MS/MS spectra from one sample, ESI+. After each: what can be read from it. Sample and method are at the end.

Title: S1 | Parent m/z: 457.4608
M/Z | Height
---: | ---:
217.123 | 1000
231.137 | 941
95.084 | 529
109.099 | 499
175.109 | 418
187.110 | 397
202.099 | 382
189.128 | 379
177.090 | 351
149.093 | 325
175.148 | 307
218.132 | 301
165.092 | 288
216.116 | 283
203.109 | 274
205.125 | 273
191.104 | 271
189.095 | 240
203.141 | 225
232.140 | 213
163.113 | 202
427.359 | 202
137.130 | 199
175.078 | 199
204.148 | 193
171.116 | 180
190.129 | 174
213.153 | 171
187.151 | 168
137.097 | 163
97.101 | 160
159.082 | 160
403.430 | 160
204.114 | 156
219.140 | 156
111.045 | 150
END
Precursor loses 3 H2O to 403.430. Low-mass fragments fit 97.101 C7H13+. Tentative formulas, best first: C29H61O3+ (score 0.46, explains 59%). RT 9.1 min.

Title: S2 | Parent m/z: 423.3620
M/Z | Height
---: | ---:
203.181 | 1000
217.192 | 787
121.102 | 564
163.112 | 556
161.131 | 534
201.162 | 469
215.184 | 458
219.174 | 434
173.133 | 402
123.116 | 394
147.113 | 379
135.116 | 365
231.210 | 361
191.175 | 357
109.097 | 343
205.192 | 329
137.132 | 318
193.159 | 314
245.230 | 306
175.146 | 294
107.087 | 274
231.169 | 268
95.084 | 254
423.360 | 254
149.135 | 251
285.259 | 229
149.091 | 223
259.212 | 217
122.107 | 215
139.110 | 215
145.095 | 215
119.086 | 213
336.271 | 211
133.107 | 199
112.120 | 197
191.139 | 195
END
Composition C30H47O+; not identified further. Some main peaks are unassigned, so the spectrum may be mixed. RT 9.2 min.

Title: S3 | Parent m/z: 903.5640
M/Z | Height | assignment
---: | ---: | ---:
903.563 | 1000 | C55H75N4O7+ (precursor)
625.271 | 729 | 
885.549 | 499 | C55H73N4O6+
565.248 | 353 | C33H33N4O5+
538.253 | 316 | C29H36N3O7+
886.550 | 303 | 
593.274 | 248 | C35H37N4O5+
521.252 | 241 | 
539.257 | 226 | 
305.983 | 207 | 
581.282 | 207 | 
537.253 | 200 | C32H33N4O4+
626.274 | 190 | 
566.249 | 172 | 
607.258 | 164 | C35H35N4O6+
901.618 | 152 | 
503.252 | 145 | 
597.485 | 120 | 
539.293 | 115 | 
625.222 | 109 | 
688.503 | 107 | 
406.181 | 104 | C28H24NO2+
533.254 | 100 | 
504.244 | 91 | 
323.148 | 90 | 
378.189 | 87 | C20H28NO6+
188.153 | 86 | 
900.577 | 85 | 
306.178 | 84 | 
347.273 | 84 | C26H35+
579.259 | 84 | C34H35N4O5+
817.539 | 84 | 
177.127 | 82 | C12H17O+
582.284 | 78 | 
606.241 | 78 | 
608.448 | 76 | 
END
Ion formula probably C55H75N4O7+. (p = 0.60). RT 9.2 min.
Chance of each structure for C55H74N4O7 [M+H]+: C=Cc1c(C)c2cc3nc(c4c5nc(cc6[nH]c(cc1[nH]2)c(C)c6CC)C(C)=C5C(=O)OC4(O)C(=O)OC)C(CCC(=O)OCC=C(C)CCCC(C)CCCC(C)CCCC(C)C)C3C (0.14); C=Cc1c(C)c2cc3nc(c4c5nc(cc6[nH]c(cc1[nH]2)c(C)c6CC)C(C)=C5C1(O)OOC41C(=O)OC)C(CCC(=O)OCC=C(C)CCCC(C)CCCC(C)CCCC(C)C)C3C (0.06); not listed (0.80)

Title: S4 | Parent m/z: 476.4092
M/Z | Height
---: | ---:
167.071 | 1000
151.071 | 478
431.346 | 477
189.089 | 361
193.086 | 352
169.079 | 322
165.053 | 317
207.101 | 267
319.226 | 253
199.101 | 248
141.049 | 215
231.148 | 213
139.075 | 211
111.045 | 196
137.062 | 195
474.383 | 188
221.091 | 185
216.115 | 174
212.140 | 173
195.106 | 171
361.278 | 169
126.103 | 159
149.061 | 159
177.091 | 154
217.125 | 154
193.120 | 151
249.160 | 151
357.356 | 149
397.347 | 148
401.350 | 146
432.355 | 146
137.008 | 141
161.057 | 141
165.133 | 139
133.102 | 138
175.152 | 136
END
Ion formula probably C30H54NO3+. Some main peaks are unassigned, so the spectrum may be mixed. RT 9.3 min.

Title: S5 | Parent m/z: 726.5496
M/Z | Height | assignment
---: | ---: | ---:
228.086 | 1000 | C10H14NO5+
554.400 | 703 | 
340.204 | 621 | C25H26N+
182.080 | 569 | C9H12NO3+
589.529 | 346 | 
246.095 | 327 | 
452.336 | 298 | C26H46NO5+
666.522 | 290 | 
409.273 | 274 | 
312.215 | 268 | C17H30NO4+
379.144 | 250 | 
424.264 | 231 | 
181.174 | 227 | 
396.282 | 225 | 
471.332 | 225 | C26H47O7+
262.240 | 220 | 
336.143 | 213 | C17H22NO6+
322.199 | 202 | C18H28NO4+
467.367 | 200 | 
191.104 | 196 | 
353.221 | 196 | 
288.111 | 194 | 
211.061 | 192 | C10H11O5+
218.102 | 190 | C9H16NO5+
723.568 | 190 | 
555.407 | 187 | 
121.102 | 183 | C9H13+
526.485 | 181 | C32H64NO4+
111.082 | 179 | 
410.268 | 176 | 
643.485 | 176 | 
164.040 | 170 | 
616.385 | 168 | 
244.133 | 161 | C15H18NO2+
399.466 | 161 | 
442.299 | 161 | C20H44NO9+
END
Ion formula probably C41H76NO9+. A better scan would help confirm this. (p = 0.60). RT 9.3 min.

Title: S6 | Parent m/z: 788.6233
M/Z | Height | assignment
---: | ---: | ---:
608.562 | 1000 | C38H74NO4+
609.561 | 530 | C42H73O2+
280.261 | 464 | C18H34NO+
626.575 | 419 | C38H76NO5+
262.253 | 367 | C18H32N+
298.269 | 354 | 
184.072 | 284 | 
590.547 | 210 | C38H72NO3+
263.249 | 171 | 
591.561 | 155 | 
281.264 | 139 | 
627.574 | 104 | C42H75O3+
245.225 | 101 | C18H29+
328.321 | 99 | C20H42NO2+
299.277 | 79 | 
572.539 | 75 | 
610.565 | 70 | 
119.078 | 69 | 
572.565 | 69 | C35H74NO4+
785.524 | 64 | 
786.001 | 53 | 
253.297 | 53 | 
105.073 | 51 | 
786.587 | 51 | 
121.067 | 49 | 
253.270 | 49 | 
177.167 | 48 | 
316.257 | 48 | 
170.192 | 44 | C11H24N+
245.152 | 44 | C16H21O2+
575.501 | 44 | 
107.086 | 43 | C8H11+
264.255 | 43 | 
329.326 | 43 | 
628.563 | 43 | C41H74NO3+
458.357 | 41 | 
END
A weak lead: HexCer 38:1;O4, C44H85NO10, [M+H]+. (p = 0.61). RT 9.3 min.

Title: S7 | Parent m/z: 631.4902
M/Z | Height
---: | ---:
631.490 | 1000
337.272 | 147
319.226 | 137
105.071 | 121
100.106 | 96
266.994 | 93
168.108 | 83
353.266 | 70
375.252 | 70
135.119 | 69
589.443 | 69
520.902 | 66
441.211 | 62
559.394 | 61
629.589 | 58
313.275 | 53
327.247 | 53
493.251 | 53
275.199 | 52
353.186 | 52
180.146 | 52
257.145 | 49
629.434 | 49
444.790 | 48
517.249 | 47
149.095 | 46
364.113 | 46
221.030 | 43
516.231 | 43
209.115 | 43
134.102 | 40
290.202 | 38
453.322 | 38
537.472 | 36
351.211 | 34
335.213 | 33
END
Precursor loses C3H6 to 589.443. Low-mass fragments fit 105.071 C8H9+. RT 9.3 min.

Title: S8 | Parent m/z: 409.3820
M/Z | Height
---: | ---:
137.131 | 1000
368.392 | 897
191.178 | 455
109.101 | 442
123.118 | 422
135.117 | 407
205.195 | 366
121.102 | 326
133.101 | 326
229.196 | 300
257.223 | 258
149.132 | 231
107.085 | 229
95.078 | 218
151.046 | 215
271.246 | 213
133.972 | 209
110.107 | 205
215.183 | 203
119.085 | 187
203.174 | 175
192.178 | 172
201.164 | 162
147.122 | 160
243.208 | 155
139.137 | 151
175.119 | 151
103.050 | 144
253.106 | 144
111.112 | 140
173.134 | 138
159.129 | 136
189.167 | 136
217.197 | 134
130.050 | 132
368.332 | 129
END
Ion formula probably C30H49+. RT 9.5 min.

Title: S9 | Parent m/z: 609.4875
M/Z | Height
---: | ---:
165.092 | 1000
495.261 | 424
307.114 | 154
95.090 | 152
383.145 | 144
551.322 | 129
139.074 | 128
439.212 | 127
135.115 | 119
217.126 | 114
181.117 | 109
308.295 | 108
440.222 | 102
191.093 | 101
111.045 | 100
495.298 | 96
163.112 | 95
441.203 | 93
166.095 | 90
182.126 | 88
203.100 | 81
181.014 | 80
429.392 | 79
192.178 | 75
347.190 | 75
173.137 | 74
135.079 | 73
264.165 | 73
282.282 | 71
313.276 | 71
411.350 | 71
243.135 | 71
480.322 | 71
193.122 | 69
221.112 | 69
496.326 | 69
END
Ion formula probably C40H65O4+. Some main peaks are unassigned, so the spectrum may be mixed. RT 9.7 min.

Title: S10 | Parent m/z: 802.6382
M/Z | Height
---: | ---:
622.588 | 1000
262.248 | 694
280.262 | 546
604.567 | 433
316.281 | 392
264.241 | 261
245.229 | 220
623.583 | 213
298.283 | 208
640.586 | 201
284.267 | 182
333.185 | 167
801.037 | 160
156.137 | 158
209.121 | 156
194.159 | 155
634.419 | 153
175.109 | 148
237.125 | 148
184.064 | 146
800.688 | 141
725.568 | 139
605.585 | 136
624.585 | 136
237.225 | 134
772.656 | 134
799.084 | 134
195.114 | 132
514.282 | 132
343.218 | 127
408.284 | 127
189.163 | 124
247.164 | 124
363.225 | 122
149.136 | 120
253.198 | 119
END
A weak lead: HexCer 39:1;O4, C45H87NO10, [M+H]+. RT 9.7 min.

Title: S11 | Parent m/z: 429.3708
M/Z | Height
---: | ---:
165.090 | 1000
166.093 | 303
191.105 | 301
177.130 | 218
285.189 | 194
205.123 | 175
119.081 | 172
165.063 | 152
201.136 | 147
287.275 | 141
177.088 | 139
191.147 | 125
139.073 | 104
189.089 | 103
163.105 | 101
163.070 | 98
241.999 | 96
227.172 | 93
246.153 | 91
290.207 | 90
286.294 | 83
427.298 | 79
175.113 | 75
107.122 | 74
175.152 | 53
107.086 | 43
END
Composition C29H49O2+; not identified further. Some main peaks are unassigned, so the spectrum may be mixed. RT 10.0 min.

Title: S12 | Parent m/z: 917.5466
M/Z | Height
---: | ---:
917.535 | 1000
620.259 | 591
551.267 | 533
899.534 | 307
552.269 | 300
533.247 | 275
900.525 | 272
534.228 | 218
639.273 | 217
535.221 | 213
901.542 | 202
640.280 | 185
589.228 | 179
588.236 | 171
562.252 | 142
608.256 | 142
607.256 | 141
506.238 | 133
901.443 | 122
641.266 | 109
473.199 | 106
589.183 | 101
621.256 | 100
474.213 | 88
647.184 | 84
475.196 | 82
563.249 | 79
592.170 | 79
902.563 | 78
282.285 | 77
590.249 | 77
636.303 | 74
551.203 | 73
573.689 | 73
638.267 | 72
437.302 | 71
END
Precursor loses NH3 to 900.525, H2O to 899.534. RT 10.0 min.

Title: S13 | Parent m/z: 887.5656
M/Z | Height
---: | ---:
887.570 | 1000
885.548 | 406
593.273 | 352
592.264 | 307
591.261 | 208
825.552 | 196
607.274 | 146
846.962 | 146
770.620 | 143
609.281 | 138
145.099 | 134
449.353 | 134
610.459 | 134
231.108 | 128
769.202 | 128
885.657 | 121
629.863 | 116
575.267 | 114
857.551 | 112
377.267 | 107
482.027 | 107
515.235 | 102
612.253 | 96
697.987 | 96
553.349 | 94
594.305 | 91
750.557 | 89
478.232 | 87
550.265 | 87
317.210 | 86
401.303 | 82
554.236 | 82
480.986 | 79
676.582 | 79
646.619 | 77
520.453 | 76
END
Precursor loses CH2O to 857.551. RT 10.9 min.

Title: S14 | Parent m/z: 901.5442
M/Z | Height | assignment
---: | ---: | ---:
605.236 | 1000 | C35H33N4O6+
606.234 | 319 | 
623.238 | 235 | 
623.270 | 221 | C37H39N2O7+
573.203 | 161 | C35H29N2O6+
624.255 | 149 | 
545.219 | 120 | C33H29N4O4+
607.247 | 106 | C36H35N2O7+
546.227 | 62 | 
233.159 | 54 | C9H21N4O3+
626.264 | 54 | 
622.241 | 52 | 
661.292 | 45 | C40H41N2O7+
592.272 | 44 | C37H38NO6+
601.131 | 44 | 
547.261 | 44 | C35H35N2O4+
606.353 | 40 | 
625.277 | 38 | 
515.210 | 37 | 
548.218 | 37 | 
563.225 | 37 | 
751.447 | 37 | 
610.054 | 36 | 
546.318 | 36 | 
763.532 | 35 | 
517.289 | 35 | 
576.279 | 35 | 
595.286 | 34 | 
702.559 | 34 | 
571.302 | 33 | 
449.169 | 33 | 
795.014 | 32 | 
594.298 | 32 | 
574.219 | 31 | 
562.187 | 31 | 
679.549 | 31 | 
END
C55H73N4O7+; most likely C55H72N4O7 as [M+H]+. No structure assigned. Class: Tetrapyrroles and derivatives. A better scan would help confirm this. (p = 0.76). RT 11.2 min.
Chance of each structure for C55H72N4O7 [M+H]+: C=Cc1c(C)c2cc3nc(c4c5[nH]c(cc6nc(cc1[nH]2)C(C=O)=C6CC)c(C)c5C(=O)C4(O)C(=O)OC)C(CCC(=O)OCC=C(C)CCCC(C)CCCC(C)CCCC(C)C)C3C (0.37); not listed (0.63)

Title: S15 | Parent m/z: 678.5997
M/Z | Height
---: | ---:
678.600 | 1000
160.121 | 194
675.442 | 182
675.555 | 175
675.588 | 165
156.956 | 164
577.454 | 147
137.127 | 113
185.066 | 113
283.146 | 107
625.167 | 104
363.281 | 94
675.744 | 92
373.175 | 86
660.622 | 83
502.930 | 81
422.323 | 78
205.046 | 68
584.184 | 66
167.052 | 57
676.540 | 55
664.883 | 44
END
Ion formula probably C40H81NNaO5+. Another ion of the same compound would help confirm this. RT 11.4 min.

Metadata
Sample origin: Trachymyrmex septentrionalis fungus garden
Instrument: maXis
Method: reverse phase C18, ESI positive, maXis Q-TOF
Latitude and longitude as deposited: 34.41 N, 78.98 W
Material: fungus garden
Extract: dichloromethane-methanol 2:1
Project: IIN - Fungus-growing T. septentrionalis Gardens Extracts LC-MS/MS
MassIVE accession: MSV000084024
